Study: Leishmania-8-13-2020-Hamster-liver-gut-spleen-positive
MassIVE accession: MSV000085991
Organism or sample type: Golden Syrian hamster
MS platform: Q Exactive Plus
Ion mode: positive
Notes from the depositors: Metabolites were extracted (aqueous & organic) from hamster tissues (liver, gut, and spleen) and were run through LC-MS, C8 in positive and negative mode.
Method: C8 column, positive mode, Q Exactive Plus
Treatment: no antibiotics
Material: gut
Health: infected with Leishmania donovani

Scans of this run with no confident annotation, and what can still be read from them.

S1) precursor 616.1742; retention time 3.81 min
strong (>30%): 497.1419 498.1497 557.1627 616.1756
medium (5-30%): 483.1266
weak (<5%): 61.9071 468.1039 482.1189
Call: Candidate ion formulas, none certain: C40H26NO6+ 0.10.

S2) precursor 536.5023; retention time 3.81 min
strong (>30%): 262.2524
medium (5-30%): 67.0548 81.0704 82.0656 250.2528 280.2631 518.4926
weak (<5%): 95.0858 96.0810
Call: Tentatively the lipid Cer 34:2;O2 (C34H65NO3, [M+H]+). (p = 0.52).
Annotated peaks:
- 67.0548 C5H7+
- 81.0704 C6H9+
- 82.0656 C5H8N+
- 95.0858 C7H11+
- 96.0810 C6H10N+
- 250.2528 C17H32N+
- 262.2524 C18H32N+
- 280.2631 C18H34NO+
- 518.4926 C34H64NO2+ (H2O lost)

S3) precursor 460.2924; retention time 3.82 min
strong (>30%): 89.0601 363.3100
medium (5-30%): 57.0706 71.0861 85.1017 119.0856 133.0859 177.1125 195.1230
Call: Tentatively CCCCCCCCCCCCOCCOCCOCCOCCOS(=O)(=O)O or a related isomer (C20H42O8S, [M+NH4]+). Likely class: Organic sulfuric acids and derivatives. (p = 0.68).
Structure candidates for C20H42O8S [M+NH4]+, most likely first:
- CCCCCCCCCCCCOCCOCCOCCOCCOS(=O)(=O)O, p=0.68
- not listed, p=0.32
Annotated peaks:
- 57.0706 C4H9+
- 71.0861 C5H11+
- 85.1017 C6H13+
- 89.0601 C4H9O2+
- 119.0856 C9H11+
- 133.0859 C6H13O3+
- 177.1125 C8H17O4+
- 195.1230 C8H19O5+
- 363.3100 C20H43O5+ (H3NO3S lost)

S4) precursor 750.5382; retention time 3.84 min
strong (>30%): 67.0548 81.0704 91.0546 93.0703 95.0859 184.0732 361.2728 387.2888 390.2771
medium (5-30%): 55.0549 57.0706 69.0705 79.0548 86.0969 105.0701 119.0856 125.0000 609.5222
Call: Tentative composition C43H77NO7P+. A better scan would help confirm this. (p = 0.76).
Annotated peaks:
- 55.0549 C4H7+
- 57.0706 C4H9+
- 67.0548 C5H7+
- 69.0705 C5H9+
- 79.0548 C6H7+
- 81.0704 C6H9+
- 86.0969 C5H12N+
- 91.0546 C7H7+
- 93.0703 C7H9+
- 95.0859 C7H11+
- 105.0701 C8H9+
- 119.0856 C9H11+
- 125.0000 C2H6O4P+
- 184.0732 C5H15NO4P+
- 361.2728 C23H37O3+
- 387.2888 C25H39O3+
- 390.2771 C20H41NO4P+

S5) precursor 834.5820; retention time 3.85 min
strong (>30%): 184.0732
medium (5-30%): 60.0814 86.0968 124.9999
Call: Tentatively the lipid PC 36:2;O3 (C44H84NO11P, [M+H]+). (p = 0.53).
Annotated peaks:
- 60.0814 C3H10N+
- 86.0968 C5H12N+
- 124.9999 C2H6O4P+
- 184.0732 C5H15NO4P+

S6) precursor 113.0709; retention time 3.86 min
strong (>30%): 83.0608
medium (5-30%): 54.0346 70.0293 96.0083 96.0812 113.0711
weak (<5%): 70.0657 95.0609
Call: C5H9N2O+; most likely C5H8N2O as [M+H]+. No structure assigned. (p = 0.86).
Annotated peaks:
- 54.0346 C3H4N+ (C2H5NO lost)
- 70.0293 C3H4NO+ (C2H5N lost)
- 70.0657 C4H8N+ (HNCO lost)
- 83.0608 C4H7N2+ (CH2O lost)
- 95.0609 C5H7N2+ (H2O lost)
- 113.0711 precursor

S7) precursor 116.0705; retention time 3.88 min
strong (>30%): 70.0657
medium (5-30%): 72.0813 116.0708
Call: [M+H]+ of C5H9NO2, probably Proline, O=C(O)C1CCCN1. (p = 0.80).
Structure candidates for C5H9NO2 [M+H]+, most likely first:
- Proline, O=C(O)C1CCCN1, p=0.80
- not listed, p=0.20
Annotated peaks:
- 70.0657 C4H8N+ pyrrolinium (proline/pyrrolidine immonium)
- 72.0813 C4H10N+ (CO2 lost)
- 116.0708 precursor

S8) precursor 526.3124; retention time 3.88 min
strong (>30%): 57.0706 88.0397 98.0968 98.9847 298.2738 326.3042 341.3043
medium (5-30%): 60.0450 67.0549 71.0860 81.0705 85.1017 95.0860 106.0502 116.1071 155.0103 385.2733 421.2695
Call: Tentatively the lipid LPS 18:0 (C24H48NO9P, [M+H]+). (p = 0.54).
Annotated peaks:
- 57.0706 C4H9+
- 60.0450 C2H6NO+
- 67.0549 C5H7+
- 71.0860 C5H11+
- 81.0705 C6H9+
- 85.1017 C6H13+
- 88.0397 C3H6NO2+
- 95.0860 C7H11+
- 98.0968 C6H12N+
- 98.9847 H4O4P+
- 106.0502 C3H8NO3+
- 116.1071 C6H14NO+
- 155.0103 C3H8O5P+
- 298.2738 C18H36NO2+
- 341.3043 C21H41O3+
- 385.2733 C18H42O6P+

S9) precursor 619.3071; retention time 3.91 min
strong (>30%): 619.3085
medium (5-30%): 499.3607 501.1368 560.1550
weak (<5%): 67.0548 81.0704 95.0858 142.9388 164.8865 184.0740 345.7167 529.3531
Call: Low-mass fragments fit 95.0858 C7H11+, 81.0704 C6H9+, 67.0548 C5H7+.

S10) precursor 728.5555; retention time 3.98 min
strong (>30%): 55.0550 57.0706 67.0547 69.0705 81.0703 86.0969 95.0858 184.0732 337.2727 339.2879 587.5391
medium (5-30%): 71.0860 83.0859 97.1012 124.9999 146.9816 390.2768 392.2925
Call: Tentative composition C41H79NO7P+. A better scan would help confirm this. (p = 0.85).
Annotated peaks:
- 55.0550 C4H7+
- 57.0706 C4H9+
- 67.0547 C5H7+
- 69.0705 C5H9+
- 71.0860 C5H11+
- 81.0703 C6H9+
- 83.0859 C6H11+
- 86.0969 C5H12N+
- 95.0858 C7H11+
- 97.1012 C7H13+
- 124.9999 C2H6O4P+
- 184.0732 C5H15NO4P+
- 390.2768 C20H41NO4P+
- 392.2925 C20H43NO4P+
- 587.5391 C39H71O3+

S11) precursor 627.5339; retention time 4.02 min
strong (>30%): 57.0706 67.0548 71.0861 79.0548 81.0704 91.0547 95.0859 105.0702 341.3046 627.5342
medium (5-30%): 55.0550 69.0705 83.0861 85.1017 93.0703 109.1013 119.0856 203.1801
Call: Tentative composition C41H71O4+. (p = 0.51).
Annotated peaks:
- 55.0550 C4H7+
- 57.0706 C4H9+
- 67.0548 C5H7+
- 69.0705 C5H9+
- 71.0861 C5H11+
- 79.0548 C6H7+
- 81.0704 C6H9+
- 83.0861 C6H11+
- 85.1017 C6H13+
- 91.0547 C7H7+
- 93.0703 C7H9+
- 95.0859 C7H11+
- 105.0702 C8H9+
- 109.1013 C8H13+
- 119.0856 C9H11+
- 203.1801 C15H23+
- 341.3046 C21H41O3+
- 627.5342 precursor

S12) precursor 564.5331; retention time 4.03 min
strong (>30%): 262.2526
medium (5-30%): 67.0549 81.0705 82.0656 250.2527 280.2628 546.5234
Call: Tentatively the lipid Cer 36:2;O2 (C36H69NO3, [M+H]+). (p = 0.53).
Annotated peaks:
- 67.0549 C5H7+
- 81.0705 C6H9+
- 82.0656 C5H8N+
- 250.2527 C17H32N+
- 262.2526 C18H32N+
- 280.2628 C18H34NO+
- 546.5234 C36H68NO2+ (H2O lost)

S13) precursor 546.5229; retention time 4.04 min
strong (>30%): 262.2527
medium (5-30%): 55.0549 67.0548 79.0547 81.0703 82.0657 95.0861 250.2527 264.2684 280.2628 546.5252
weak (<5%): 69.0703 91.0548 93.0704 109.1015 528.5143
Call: Tentatively the lipid Cer 36:2;O2 (C36H69NO3, [M+H-H2O]+). (p = 0.67).
Annotated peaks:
- 55.0549 C4H7+
- 67.0548 C5H7+
- 69.0703 C5H9+
- 79.0547 C6H7+
- 81.0703 C6H9+
- 82.0657 C5H8N+
- 91.0548 C7H7+
- 93.0704 C7H9+
- 95.0861 C7H11+
- 109.1015 C8H13+
- 250.2527 C17H32N+
- 262.2527 C18H32N+
- 264.2684 C18H34N+
- 280.2628 C18H34NO+
- 528.5143 C36H66NO+ (H2O lost)
- 546.5252 precursor

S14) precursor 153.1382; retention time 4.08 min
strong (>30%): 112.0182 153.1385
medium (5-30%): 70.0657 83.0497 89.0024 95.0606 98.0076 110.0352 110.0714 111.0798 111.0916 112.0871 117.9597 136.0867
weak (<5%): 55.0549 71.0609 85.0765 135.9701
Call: Tentative composition C9H17N2+. Another ion of the same compound would help confirm this.

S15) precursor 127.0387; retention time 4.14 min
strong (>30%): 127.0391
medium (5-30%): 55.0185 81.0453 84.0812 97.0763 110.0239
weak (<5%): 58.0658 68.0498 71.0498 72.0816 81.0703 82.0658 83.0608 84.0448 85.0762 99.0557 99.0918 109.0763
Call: Low-mass fragments fit 81.0453 C4H5N2+, 71.0498 C4H7O+, 55.0185 C3H3O+.

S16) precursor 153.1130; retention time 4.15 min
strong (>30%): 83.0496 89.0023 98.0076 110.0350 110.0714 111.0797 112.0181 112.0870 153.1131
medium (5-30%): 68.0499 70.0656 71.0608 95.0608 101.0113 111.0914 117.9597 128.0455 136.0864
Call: Tentative composition C7H13N4+.

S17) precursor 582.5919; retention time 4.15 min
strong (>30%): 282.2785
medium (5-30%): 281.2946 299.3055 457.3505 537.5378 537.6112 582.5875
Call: Tentatively N-[2-(hexadecanoylamino)ethyl]octadecanamide, CCCCCCCCCCCCCCCCCC(=O)NCCNC(=O)CCCCCCCCCCCCCCC or a related isomer (C36H72N2O2, [M+NH4]+). (p = 0.62).
Structure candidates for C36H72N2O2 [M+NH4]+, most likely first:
- N-[2-(hexadecanoylamino)ethyl]octadecanamide, CCCCCCCCCCCCCCCCCC(=O)NCCNC(=O)CCCCCCCCCCCCCCC, p=0.62
- not listed, p=0.38
Annotated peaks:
- 281.2946 C18H37N2+
- 282.2785 C18H36NO+
- 299.3055 C18H39N2O+
- 537.5378 C34H69N2O2+ (C2H7N lost)

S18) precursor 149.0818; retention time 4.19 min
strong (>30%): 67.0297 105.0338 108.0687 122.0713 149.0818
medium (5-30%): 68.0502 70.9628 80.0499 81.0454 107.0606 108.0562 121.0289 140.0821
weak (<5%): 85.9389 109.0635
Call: C7H9N4+; most likely C7H8N4 as [M+H]+. No structure assigned. (p = 0.79).
Structure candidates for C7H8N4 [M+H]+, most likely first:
- (4,6-Dimethylpyrimidin-2-yl)cyanamide, Cc1cc(C)nc(NC#N)n1, p=0.17
- (2,6-dimethylpyrimidin-4-yl)cyanamide, Cc1cc(NC#N)nc(C)n1, p=0.10
- 5,7-dimethyl-[1,2,4]triazolo[1,5-a]pyrimidine, Cc1cc(C)n2ncnc2n1, p=0.06
- not listed, p=0.67
Annotated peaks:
- 67.0297 C3H3N2+ (C4H6N2 lost)
- 68.0502 C4H6N+ (C3H3N3 lost)
- 80.0499 C5H6N+ (C2H3N3 lost)
- 81.0454 C4H5N2+ (C3H4N2 lost)
- 107.0606 C6H7N2+ (CH2N2 lost)
- 108.0562 C5H6N3+ (C2H3N lost)
- 108.0687 C6H8N2+•
- 122.0713 C6H8N3+ (HCN lost)
- 149.0818 precursor

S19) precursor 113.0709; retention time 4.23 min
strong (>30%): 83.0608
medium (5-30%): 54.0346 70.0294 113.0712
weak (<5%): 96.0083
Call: C5H9N2O+; most likely C5H8N2O as [M+H]+. No structure assigned. (p = 0.86).
Annotated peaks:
- 54.0346 C3H4N+ (C2H5NO lost)
- 70.0294 C3H4NO+ (C2H5N lost)
- 83.0608 C4H7N2+ (CH2O lost)
- 113.0712 precursor

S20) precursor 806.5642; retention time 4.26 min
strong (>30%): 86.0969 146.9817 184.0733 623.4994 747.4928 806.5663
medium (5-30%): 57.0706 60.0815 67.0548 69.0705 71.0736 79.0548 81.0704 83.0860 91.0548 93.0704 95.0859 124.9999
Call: Tentative composition C44H82NNaO8P+. Likely class: Glycerophospholipids. A better scan would help confirm this. (p = 0.79).
Annotated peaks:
- 57.0706 C4H9+
- 60.0815 C3H10N+
- 67.0548 C5H7+
- 69.0705 C5H9+
- 79.0548 C6H7+
- 81.0704 C6H9+
- 83.0860 C6H11+
- 86.0969 C5H12N+
- 91.0548 C7H7+
- 93.0704 C7H9+
- 95.0859 C7H11+
- 146.9817 C2H5NaO4P+
- 747.4928 C41H73NaO8P+ (C3H9N lost)
- 806.5663 precursor

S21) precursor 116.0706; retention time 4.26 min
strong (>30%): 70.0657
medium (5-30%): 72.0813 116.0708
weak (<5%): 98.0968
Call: [M+H]+ of C5H9NO2, probably Proline, O=C(O)C1CCCN1. (p = 0.80).
Structure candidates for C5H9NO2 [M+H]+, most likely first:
- Proline, O=C(O)C1CCCN1, p=0.80
- not listed, p=0.20
Annotated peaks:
- 70.0657 C4H8N+ pyrrolinium (proline/pyrrolidine immonium)
- 72.0813 C4H10N+ (CO2 lost)
- 116.0708 precursor

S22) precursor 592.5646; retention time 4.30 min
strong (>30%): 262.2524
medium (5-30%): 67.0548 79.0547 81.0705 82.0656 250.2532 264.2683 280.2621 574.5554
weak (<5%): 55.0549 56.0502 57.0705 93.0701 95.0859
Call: Tentatively the lipid Cer 38:2;O2 (C38H73NO3, [M+H]+). (p = 0.62).
Annotated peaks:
- 55.0549 C4H7+
- 56.0502 C3H6N+
- 57.0705 C4H9+
- 67.0548 C5H7+
- 79.0547 C6H7+
- 81.0705 C6H9+
- 82.0656 C5H8N+
- 93.0701 C7H9+
- 95.0859 C7H11+
- 250.2532 C17H32N+
- 262.2524 C18H32N+
- 264.2683 C18H34N+
- 574.5554 C38H72NO2+ (H2O lost)

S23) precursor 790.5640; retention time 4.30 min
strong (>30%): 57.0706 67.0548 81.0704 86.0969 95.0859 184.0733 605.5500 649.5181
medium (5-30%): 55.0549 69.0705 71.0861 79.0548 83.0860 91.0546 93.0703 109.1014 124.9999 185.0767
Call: Low-mass fragments fit 109.1014 C8H13+, 95.0859 C7H11+, 93.0703 C7H9+, 91.0546 C7H7+, 86.0969 C5H12N+, 83.0860 C6H11+, 81.0704 C6H9+, 79.0548 C6H7+, 71.0861 C5H11+, 69.0705 C5H9+, 67.0548 C5H7+, 57.0706 C4H9+, 55.0549 C4H7+. Often a marker: 91.0546 (benzyl or tropylium); isomers are possible.

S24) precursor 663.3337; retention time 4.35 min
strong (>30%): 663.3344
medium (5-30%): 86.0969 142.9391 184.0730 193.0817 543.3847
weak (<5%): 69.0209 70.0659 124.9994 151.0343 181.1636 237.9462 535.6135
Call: Low-mass fragments fit 86.0969 C5H12N+, 70.0659 C4H8N+. Often a marker: 70.0659 (proline immonium); isomers are possible.

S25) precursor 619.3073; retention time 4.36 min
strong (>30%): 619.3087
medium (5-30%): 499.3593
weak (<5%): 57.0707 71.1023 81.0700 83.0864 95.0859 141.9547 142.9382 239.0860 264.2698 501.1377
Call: Low-mass fragments fit 95.0859 C7H11+, 83.0864 C6H11+, 81.0700 C6H9+, 57.0707 C4H9+.
